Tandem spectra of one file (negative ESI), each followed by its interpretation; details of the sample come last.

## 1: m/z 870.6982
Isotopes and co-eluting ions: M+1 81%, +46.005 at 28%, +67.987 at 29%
'89.023' '28' [C3H5O3-]
'101.023' '25'
'112.984' '20'
'113.023' '14'
'119.033' '21' [C4H7O4-]
'120.890' '7'
'179.053' '9'
'381.371' '10' [C25H49O2-]
'662.644' '83'
'824.693' '100' [C49H94NO8- (CH2O2 lost)]
Best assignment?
The ion is C50H96NO10-. Class: Sphingolipids. A better scan would help confirm this. Eluted at 863 s. Energy setting: 25.

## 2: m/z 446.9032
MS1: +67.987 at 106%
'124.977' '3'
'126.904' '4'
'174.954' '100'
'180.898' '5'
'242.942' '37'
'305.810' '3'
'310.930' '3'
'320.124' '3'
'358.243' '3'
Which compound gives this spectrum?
Likely inorganic or metal-containing ion. Eluted at 864 s. Energy setting: 25.

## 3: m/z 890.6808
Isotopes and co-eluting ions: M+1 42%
'76.336' '7'
'93.644' '10'
'102.809' '9'
'148.318' '9'
'154.597' '10'
'210.437' '10'
'229.337' '13'
'255.231' '100' [C16H31O2-]
'367.354' '64' [C24H47O2-]
'830.657' '62' [C47H93NO8P- (C2H4O2 lost)]
Identity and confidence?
Likely formula C48H96NO8P ([M+HCOO]-, ion C49H97NO10P-). Class: Glycerophospholipids. Eluted at 864 s. Energy setting: 25.

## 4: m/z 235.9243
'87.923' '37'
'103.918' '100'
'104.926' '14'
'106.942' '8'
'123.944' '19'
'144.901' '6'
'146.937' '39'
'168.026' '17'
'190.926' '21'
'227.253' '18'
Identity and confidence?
Likely inorganic or metal-containing ion. Eluted at 866 s. Energy setting: 25.

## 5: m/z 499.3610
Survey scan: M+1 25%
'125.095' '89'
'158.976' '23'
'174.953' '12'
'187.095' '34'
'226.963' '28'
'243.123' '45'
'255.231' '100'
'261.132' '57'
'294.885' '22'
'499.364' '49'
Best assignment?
Ranked ion formulas (unconfirmed): C22H52N4O6P- 0.31. Eluted at 867 s. Energy setting: 25.

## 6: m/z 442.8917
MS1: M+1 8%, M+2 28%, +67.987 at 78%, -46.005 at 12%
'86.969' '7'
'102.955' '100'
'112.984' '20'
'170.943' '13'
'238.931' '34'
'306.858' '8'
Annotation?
Likely inorganic or metal-containing ion. Eluted at 869 s. Energy setting: 25.

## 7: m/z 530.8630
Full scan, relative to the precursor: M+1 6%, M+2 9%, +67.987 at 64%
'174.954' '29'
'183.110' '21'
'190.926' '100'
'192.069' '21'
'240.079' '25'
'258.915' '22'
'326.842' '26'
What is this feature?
Likely inorganic or metal-containing ion. Eluted at 870 s. Energy setting: 25.

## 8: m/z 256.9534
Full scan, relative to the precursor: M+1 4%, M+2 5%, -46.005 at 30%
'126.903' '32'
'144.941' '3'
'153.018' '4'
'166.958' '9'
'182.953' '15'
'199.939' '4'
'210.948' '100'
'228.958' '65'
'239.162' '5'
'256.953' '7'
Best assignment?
Likely inorganic or metal-containing ion. Eluted at 870 s. Energy setting: 25.

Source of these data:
Instrument: Thermo Q Exactive Plus Orbitrap
Preparation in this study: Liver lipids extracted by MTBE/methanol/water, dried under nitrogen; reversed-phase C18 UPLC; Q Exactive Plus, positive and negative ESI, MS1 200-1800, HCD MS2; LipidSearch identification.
Method: negative mode, reversed phase C18
Run type: pooled QC
Run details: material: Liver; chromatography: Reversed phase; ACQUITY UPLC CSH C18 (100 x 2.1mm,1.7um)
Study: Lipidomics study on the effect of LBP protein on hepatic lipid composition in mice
